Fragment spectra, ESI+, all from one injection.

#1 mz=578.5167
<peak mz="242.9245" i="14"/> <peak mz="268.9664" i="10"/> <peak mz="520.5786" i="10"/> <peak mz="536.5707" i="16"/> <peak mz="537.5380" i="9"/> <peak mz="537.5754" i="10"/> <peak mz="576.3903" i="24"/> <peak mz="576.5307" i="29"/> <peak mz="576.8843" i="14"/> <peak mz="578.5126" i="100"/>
Tentative composition C34H69NNaO4+. Another ion of the same compound would help confirm this. tR 12.2 min.

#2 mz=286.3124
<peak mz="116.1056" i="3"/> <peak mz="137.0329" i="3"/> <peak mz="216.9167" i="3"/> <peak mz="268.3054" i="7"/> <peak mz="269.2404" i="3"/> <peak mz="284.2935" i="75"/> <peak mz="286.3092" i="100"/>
Tentative composition C18H40NO+. This scan alone may not settle the call. tR 9.0 min.

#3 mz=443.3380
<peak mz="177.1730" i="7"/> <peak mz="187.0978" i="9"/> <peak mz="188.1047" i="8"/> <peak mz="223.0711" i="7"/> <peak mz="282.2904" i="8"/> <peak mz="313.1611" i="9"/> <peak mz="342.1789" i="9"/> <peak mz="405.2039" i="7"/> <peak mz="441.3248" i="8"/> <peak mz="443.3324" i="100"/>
Tentative composition C23H48NaO6+. Another ion of the same compound would help confirm this. tR 7.3 min.

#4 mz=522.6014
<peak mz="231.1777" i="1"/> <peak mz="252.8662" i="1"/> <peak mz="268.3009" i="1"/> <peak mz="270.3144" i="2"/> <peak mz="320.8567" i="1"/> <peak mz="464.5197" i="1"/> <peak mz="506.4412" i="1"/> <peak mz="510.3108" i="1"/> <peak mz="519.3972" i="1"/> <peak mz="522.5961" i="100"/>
Tentative composition C36H76N+. This scan alone may not settle the call. tR 10.5 min.

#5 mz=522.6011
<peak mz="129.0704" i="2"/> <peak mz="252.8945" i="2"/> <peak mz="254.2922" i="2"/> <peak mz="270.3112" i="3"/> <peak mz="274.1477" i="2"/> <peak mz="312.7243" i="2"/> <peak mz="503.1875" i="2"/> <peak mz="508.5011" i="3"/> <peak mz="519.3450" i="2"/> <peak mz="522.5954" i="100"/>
Tentative composition C36H76N+. This scan alone may not settle the call. tR 9.6 min.

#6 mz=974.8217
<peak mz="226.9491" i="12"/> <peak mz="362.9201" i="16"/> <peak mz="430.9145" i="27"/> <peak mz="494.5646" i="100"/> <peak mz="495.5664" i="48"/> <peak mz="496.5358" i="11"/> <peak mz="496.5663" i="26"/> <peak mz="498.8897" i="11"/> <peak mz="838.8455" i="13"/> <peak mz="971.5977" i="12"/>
Tentative composition C63H108NO6+. This scan alone may not settle the call. Some main peaks are unassigned, so the spectrum may be mixed. tR 11.6 min.

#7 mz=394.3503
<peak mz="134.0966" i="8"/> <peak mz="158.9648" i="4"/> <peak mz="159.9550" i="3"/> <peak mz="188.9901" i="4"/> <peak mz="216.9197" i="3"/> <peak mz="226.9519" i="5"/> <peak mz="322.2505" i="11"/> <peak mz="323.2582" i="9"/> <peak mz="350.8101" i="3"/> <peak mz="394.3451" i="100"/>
Tentative composition C28H44N+. This scan alone may not settle the call. tR 11.2 min.

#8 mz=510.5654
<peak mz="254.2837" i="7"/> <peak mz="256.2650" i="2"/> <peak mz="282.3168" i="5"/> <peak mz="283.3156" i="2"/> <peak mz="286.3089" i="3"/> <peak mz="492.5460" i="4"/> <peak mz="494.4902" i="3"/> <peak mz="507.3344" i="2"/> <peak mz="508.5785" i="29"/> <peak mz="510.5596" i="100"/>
Tentative composition C34H72NO+. This scan alone may not settle the call. tR 12.0 min.

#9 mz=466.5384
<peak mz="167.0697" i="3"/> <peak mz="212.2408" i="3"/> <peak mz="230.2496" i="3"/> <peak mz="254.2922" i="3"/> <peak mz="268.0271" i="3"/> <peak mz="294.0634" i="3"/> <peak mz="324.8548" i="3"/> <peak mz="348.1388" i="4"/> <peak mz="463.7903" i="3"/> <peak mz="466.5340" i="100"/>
Tentative composition C32H68N+. This scan alone may not settle the call. tR 9.6 min.

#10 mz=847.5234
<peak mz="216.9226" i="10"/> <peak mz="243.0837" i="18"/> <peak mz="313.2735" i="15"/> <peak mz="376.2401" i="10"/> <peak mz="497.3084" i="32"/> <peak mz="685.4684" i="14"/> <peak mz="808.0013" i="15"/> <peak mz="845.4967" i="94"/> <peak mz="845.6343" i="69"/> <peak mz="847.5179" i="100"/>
Tentative composition C46H81KO9P+. Another ion of the same compound would help confirm this. tR 9.4 min.

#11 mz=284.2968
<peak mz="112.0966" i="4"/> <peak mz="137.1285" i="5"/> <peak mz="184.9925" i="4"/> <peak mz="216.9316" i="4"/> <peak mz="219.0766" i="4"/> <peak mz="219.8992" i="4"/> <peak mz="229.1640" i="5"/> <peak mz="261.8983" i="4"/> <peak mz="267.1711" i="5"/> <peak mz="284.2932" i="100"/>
Ion formula C18H38NO+; adduct and structure open. This scan alone may not settle the call. tR 10.4 min.

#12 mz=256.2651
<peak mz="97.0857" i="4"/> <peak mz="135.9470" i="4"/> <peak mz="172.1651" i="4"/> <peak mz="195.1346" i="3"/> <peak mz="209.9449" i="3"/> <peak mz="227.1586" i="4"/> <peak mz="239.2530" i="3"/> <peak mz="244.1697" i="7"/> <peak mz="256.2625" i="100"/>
Tentative composition C16H34NO+. This scan alone may not settle the call. tR 9.2 min.

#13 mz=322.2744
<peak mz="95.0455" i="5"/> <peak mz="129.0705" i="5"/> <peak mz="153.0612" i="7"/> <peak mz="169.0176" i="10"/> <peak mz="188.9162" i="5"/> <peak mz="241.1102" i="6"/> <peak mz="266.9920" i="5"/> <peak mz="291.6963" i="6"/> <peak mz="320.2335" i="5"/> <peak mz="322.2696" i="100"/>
Ion formula C18H37NNaO2+; adduct and structure open. Another ion of the same compound would help confirm this. tR 7.1 min.

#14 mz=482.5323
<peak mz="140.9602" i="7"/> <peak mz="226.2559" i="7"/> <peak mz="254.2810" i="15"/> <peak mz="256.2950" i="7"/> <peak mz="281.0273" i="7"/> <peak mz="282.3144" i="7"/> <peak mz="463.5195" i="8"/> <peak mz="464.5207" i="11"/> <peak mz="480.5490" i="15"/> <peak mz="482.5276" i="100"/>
Ion formula C32H68NO+; adduct and structure open. This scan alone may not settle the call. tR 12.1 min.

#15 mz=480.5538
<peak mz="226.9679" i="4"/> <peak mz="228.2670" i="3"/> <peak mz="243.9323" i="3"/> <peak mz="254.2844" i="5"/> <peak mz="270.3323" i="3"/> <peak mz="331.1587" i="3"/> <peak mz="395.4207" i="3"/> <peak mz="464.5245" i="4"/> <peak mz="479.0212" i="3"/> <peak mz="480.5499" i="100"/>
Tentative composition C33H70N+. This scan alone may not settle the call. tR 11.0 min.

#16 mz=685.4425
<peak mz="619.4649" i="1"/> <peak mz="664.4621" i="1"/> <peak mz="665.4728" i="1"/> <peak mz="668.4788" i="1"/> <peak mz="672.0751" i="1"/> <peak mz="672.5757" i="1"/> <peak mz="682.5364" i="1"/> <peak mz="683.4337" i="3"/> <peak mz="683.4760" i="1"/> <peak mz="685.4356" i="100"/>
Tentative composition C42H63NaO4P+. Another ion of the same compound would help confirm this. tR 11.9 min.

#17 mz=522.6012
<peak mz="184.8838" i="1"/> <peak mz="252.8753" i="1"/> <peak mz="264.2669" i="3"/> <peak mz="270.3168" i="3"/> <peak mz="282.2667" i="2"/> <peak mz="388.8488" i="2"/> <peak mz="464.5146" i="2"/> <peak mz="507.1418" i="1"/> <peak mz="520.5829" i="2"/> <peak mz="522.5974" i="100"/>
Tentative composition C36H76N+. This scan alone may not settle the call. tR 10.0 min.

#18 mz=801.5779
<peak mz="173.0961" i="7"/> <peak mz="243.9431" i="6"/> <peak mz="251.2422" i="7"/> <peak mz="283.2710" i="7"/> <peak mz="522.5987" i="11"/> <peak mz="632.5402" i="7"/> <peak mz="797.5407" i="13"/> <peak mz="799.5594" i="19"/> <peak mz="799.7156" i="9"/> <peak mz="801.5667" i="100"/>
Tentative composition C42H82NaO12+. Another ion of the same compound would help confirm this. tR 11.2 min.

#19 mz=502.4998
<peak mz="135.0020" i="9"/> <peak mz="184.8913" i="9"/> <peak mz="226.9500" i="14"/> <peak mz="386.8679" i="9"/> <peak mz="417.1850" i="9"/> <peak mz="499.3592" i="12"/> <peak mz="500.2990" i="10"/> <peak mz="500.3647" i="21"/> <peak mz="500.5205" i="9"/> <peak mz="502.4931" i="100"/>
Tentative composition C32H65NNaO+. Another ion of the same compound would help confirm this. tR 11.5 min.

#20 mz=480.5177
<peak mz="166.0860" i="2"/> <peak mz="184.1056" i="2"/> <peak mz="228.2314" i="6"/> [C14H30NO+] <peak mz="229.2403" i="2"/> <peak mz="256.2616" i="17"/> [C16H34NO+] <peak mz="257.2682" i="4"/> <peak mz="326.3487" i="2"/> <peak mz="338.3641" i="2"/> <peak mz="441.2934" i="3"/> <peak mz="480.5124" i="100"/> [C32H66NO+ precursor]
Likely formula C32H65NO ([M+H]+, ion C32H66NO+). Estimated probability 0.75. tR 11.6 min.
Candidates for C32H65NO [M+H]+, with the chance of each: N-hexadecylhexadecanamide, CCCCCCCCCCCCCCCCNC(=O)CCCCCCCCCCCCCCC (43%); N-octadecyltetradecanamide, CCCCCCCCCCCCCCCCCCNC(=O)CCCCCCCCCCCCC (14%); something else (43%)

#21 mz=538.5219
<peak mz="252.2653" i="16"/> <peak mz="264.2674" i="100"/> [C18H34N+] <peak mz="265.2729" i="32"/> <peak mz="478.5327" i="9"/> <peak mz="502.4980" i="31"/> [C34H64NO+ loss of 2 H2O] <peak mz="503.5010" i="11"/> <peak mz="515.6296" i="9"/> <peak mz="520.5100" i="54"/> [C34H66NO2+ loss of H2O] <peak mz="521.5123" i="36"/> <peak mz="536.6150" i="34"/>
Probably Cer 34:1;O2, C34H67NO3, as [M+H]+. Estimated probability 0.75. tR 10.0 min.

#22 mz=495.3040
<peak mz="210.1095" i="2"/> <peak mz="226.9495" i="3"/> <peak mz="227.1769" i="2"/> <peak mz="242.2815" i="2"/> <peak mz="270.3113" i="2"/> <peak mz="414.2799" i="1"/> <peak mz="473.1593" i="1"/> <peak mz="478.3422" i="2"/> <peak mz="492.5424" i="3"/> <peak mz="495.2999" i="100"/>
Tentative composition C29H45NaO3P+. Another ion of the same compound would help confirm this. tR 10.1 min.

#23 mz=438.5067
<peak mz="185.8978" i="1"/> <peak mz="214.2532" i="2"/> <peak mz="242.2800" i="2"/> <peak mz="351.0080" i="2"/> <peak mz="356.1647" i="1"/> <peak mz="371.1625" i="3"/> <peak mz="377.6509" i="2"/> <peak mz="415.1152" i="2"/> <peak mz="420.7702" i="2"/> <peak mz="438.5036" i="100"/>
Tentative composition C30H64N+. This scan alone may not settle the call. tR 11.3 min.

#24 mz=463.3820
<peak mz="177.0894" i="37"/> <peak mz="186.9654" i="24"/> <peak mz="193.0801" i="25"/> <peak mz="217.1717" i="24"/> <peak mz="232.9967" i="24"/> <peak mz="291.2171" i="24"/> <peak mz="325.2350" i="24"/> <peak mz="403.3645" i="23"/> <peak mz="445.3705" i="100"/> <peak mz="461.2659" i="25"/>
Tentative composition C29H51O4+. This scan alone may not settle the call. Some main peaks are unassigned, so the spectrum may be mixed. tR 9.2 min.

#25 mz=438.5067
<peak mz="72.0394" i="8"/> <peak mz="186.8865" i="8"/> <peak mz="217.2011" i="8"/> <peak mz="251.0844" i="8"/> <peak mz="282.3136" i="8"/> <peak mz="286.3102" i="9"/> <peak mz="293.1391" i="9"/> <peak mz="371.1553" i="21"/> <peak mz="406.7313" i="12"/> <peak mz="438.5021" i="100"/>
Tentative composition C30H64N+. This scan alone may not settle the call. tR 11.9 min.

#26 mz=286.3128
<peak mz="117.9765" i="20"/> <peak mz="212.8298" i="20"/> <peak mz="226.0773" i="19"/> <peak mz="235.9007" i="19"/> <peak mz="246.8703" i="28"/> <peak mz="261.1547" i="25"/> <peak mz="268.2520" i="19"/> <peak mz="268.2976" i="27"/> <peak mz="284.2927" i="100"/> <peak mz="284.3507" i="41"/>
Tentative composition C18H40NO+. This scan alone may not settle the call. tR 10.1 min.

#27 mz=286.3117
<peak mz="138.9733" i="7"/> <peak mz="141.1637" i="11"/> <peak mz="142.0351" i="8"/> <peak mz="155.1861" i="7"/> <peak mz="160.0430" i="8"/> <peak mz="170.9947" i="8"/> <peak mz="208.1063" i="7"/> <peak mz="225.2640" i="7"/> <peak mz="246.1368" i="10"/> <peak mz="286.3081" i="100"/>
Tentative composition C18H40NO+. This scan alone may not settle the call. tR 7.6 min.

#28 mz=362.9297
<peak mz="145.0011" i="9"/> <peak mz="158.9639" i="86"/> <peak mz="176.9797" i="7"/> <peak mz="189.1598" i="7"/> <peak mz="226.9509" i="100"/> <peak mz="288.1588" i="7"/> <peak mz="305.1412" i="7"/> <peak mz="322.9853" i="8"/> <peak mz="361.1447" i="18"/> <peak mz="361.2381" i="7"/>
Likely inorganic or metal-containing ion. Estimated probability 0.80. tR 11.5 min.

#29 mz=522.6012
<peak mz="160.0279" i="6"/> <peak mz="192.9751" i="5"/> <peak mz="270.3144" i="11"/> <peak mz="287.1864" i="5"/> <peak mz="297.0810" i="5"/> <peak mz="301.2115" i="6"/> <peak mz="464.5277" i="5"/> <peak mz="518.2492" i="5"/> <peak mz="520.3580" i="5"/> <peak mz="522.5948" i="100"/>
Tentative composition C36H76N+. This scan alone may not settle the call. tR 9.0 min.

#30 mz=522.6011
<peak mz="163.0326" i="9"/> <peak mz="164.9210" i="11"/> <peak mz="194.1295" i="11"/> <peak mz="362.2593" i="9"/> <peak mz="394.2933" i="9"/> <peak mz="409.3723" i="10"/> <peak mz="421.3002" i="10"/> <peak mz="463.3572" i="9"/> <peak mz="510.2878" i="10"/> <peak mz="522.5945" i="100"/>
Tentative composition C36H76N+. This scan alone may not settle the call. tR 8.5 min.

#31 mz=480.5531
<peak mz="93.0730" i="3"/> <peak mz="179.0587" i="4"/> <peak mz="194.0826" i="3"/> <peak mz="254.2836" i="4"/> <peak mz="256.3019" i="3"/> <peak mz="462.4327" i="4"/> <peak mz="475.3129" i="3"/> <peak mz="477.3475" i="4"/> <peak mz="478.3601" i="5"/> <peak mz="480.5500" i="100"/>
Tentative composition C33H70N+. This scan alone may not settle the call. tR 10.5 min.

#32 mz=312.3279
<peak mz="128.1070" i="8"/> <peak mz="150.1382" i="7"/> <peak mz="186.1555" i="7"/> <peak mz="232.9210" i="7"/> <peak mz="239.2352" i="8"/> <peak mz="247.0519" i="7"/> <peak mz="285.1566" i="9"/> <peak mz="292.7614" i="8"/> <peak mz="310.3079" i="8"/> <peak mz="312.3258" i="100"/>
Tentative composition C20H42NO+. This scan alone may not settle the call. tR 9.6 min.

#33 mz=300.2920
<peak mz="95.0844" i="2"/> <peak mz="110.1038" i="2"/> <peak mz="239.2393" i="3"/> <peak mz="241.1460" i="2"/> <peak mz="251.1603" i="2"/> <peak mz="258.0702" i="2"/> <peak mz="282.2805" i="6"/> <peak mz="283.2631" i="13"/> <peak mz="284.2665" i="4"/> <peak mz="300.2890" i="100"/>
Ion formula C18H38NO2+; adduct and structure open. tR 7.1 min.

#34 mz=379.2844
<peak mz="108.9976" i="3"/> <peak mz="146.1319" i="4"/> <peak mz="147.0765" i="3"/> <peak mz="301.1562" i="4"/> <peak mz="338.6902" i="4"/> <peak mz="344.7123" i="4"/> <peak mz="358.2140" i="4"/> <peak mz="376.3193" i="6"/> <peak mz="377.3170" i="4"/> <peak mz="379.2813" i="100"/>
Ion formula C21H40NaO4+; adduct and structure open. Another ion of the same compound would help confirm this. tR 8.2 min.

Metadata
Source: Cyanobacteria
Instrument: maXis
Preparation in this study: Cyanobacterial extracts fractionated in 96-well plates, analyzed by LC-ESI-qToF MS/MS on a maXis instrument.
Method: LC-ESI-qToF MS/MS, maXis
Project: Cyanobacteria
Accession: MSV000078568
